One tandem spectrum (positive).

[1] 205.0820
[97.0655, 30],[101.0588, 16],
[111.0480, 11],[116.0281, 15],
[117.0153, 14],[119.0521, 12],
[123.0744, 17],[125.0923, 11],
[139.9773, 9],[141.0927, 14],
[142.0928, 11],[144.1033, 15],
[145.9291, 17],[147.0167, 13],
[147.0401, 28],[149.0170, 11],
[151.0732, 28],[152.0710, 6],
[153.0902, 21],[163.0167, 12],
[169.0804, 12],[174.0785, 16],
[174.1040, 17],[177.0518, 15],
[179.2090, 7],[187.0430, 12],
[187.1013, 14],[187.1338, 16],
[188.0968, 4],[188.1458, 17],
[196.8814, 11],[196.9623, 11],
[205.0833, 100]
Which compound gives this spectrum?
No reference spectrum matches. No confident formula. By mass alone: 152.0710 C8H10NO2+. It comes off at 2.4 min.

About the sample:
Listed for the study as a whole: Homo sapiens, environmental samples
Instrument: maXis
Preparation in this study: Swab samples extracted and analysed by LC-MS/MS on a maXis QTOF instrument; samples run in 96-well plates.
Material: house floor surface
Study: Amazon skin and environmental samples
